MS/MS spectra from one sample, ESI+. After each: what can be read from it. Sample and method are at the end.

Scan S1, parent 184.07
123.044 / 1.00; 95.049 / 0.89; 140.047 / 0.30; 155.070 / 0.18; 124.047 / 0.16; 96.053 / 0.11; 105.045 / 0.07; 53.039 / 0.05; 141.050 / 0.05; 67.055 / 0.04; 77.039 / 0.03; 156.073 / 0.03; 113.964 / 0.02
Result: By mass alone: 105.045 C6H5N2+. No confident formula. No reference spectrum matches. Observed at 119 s.

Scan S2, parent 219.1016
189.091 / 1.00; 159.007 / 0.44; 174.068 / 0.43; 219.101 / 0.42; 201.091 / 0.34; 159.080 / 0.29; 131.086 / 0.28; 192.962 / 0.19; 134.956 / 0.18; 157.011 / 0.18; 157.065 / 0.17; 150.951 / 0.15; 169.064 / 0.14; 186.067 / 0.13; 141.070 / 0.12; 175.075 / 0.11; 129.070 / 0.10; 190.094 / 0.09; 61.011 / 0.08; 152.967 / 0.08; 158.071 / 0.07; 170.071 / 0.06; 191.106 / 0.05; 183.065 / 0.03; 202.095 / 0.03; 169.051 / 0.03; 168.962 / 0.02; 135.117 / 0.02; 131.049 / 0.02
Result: By mass alone: 159.080 C11H11O+, 158.071 C9H8N3+, 157.065 C11H9O+, 141.070 C11H9+, 131.086 C10H11+. No confident formula. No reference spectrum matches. Observed at 117 s.

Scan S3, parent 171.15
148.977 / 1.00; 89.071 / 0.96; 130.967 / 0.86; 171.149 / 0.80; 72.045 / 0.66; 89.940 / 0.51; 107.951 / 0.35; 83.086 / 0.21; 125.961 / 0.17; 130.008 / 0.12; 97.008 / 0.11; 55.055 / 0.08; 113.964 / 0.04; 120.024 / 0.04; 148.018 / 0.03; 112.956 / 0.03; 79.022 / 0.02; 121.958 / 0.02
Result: By mass alone: 89.071 C3H9N2O+, 83.086 C6H11+, 72.045 C3H6NO+, 55.055 C4H7+. No confident formula. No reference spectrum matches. Observed at 119 s.

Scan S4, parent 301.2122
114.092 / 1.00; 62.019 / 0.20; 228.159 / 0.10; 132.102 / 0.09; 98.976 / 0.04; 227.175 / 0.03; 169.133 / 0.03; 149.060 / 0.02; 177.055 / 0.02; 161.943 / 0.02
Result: By mass alone: 132.102 C6H14NO2+, 114.092 C6H12NO+. No confident formula. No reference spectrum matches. Observed at 115 s.

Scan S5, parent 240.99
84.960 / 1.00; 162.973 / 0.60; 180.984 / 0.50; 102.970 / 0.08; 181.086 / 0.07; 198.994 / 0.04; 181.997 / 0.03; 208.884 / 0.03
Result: Reads as inorganic or metal-containing ion. Estimated probability 0.80. Observed at 114 s.

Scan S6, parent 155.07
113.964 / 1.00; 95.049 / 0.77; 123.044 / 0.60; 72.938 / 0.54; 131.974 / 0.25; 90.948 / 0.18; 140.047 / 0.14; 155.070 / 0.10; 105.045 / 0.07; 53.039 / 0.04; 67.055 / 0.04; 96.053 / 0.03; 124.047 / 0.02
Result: By mass alone: 123.044 C7H7O2+, 95.049 C6H7O+. No confident formula. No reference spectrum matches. Observed at 118 s.

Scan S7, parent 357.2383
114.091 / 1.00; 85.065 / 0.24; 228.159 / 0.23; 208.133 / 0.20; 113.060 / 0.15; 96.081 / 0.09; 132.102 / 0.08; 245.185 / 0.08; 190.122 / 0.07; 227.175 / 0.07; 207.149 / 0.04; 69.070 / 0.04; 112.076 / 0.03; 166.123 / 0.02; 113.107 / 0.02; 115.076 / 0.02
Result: By mass alone: 132.102 C6H14NO2+, 114.091 C6H12NO+, 113.060 C6H9O2+, 96.081 C6H10N+, 85.065 C5H9O+. No confident formula. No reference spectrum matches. Observed at 117 s.

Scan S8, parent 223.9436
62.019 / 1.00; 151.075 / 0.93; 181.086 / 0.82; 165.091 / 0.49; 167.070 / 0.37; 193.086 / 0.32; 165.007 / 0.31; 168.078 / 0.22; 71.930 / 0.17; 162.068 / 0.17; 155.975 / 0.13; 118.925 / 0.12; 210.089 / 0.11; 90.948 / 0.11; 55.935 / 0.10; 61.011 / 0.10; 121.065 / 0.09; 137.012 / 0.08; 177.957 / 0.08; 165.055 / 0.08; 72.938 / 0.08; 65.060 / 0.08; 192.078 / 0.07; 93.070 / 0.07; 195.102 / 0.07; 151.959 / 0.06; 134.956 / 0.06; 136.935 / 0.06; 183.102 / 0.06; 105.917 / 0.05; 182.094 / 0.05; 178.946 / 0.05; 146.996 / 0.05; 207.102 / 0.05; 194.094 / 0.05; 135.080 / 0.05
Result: Reads as inorganic or metal-containing ion. This scan alone may not settle the call. Estimated probability 0.78. Observed at 114 s.

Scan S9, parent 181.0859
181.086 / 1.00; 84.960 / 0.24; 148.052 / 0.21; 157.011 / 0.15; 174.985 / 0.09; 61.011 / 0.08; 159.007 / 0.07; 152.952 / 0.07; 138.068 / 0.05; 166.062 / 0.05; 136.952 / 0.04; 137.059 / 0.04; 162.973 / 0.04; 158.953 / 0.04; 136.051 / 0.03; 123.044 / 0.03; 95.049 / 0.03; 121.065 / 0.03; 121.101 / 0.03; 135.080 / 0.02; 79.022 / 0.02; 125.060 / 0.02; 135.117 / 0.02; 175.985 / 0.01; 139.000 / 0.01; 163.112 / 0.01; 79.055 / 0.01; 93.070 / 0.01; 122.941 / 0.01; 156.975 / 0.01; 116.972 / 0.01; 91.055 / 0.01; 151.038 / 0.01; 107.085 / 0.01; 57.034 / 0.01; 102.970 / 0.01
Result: By mass alone: 135.080 C9H11O+, 125.060 C7H9O2+, 123.044 C7H7O2+, 121.101 C9H13+, 121.065 C8H9O+, 95.049 C6H7O+. No confident formula. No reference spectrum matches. Observed at 114 s.

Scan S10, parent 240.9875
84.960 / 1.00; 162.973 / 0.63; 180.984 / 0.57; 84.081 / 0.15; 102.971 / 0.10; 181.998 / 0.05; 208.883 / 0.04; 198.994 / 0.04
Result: Reads as inorganic or metal-containing ion. Estimated probability 0.80. Observed at 117 s.

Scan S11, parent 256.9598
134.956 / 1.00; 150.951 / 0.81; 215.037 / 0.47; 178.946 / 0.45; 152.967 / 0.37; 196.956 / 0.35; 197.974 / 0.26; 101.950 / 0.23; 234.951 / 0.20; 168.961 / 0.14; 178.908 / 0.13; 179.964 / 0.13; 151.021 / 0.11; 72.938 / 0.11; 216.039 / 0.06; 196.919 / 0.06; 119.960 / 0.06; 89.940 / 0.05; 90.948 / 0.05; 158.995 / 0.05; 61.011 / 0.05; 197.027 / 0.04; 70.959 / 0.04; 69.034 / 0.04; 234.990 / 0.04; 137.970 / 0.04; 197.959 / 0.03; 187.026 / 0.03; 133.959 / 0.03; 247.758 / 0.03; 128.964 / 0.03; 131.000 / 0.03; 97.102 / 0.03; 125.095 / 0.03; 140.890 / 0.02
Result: Reads as inorganic or metal-containing ion. Estimated probability 0.80. Observed at 119 s.

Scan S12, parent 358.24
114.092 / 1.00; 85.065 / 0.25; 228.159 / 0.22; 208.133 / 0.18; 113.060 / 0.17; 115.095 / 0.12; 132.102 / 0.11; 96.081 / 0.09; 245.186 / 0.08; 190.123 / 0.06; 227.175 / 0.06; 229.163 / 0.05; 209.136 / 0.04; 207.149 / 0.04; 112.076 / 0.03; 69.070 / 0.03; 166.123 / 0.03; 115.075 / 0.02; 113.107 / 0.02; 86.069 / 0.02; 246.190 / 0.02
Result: By mass alone: 132.102 C6H14NO2+, 114.092 C6H12NO+, 113.060 C6H9O2+, 96.081 C6H10N+, 85.065 C5H9O+. No confident formula. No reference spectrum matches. Observed at 117 s.

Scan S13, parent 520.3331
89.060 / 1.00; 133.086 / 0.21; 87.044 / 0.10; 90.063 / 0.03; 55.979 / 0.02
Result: By mass alone: 133.086 C6H13O3+, 89.060 C4H9O2+, 87.044 C4H7O2+. Possible markers: 133.086 (polyethylene glycol unit), 89.060 (polyethylene glycol unit). No confident formula. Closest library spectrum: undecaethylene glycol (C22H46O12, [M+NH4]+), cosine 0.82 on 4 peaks; too weak to name it. Observed at 116 s.

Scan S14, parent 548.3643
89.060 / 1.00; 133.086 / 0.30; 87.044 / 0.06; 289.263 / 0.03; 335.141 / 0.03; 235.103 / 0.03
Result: By mass alone: 133.086 C6H13O3+, 89.060 C4H9O2+, 87.044 C4H7O2+. Possible markers: 133.086 (polyethylene glycol unit), 89.060 (polyethylene glycol unit). No confident formula. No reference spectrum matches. Observed at 115 s.

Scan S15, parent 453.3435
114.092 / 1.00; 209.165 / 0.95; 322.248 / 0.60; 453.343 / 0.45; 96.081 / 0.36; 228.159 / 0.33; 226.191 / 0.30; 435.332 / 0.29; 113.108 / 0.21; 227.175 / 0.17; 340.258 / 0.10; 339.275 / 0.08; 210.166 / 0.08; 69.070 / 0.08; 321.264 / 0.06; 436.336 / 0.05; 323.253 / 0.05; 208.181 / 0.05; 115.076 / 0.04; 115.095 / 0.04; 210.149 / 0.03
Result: By mass alone: 114.092 C6H12NO+, 113.108 C6H13N2+, 96.081 C6H10N+, 69.070 C5H9+. No confident formula. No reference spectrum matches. Observed at 113 s.

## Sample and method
Organism: Euphorbiaceae
Instrument: Q-Exactive Plus
Preparation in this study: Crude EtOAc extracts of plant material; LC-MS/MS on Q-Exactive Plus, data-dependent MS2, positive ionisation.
Method: Q-Exactive Plus, ddMS2, positive mode
Setting: New Caledonia
Material: plant crude extract
Extract: ethyl acetate
Project: New Caledonian Euphorbiaceae part2
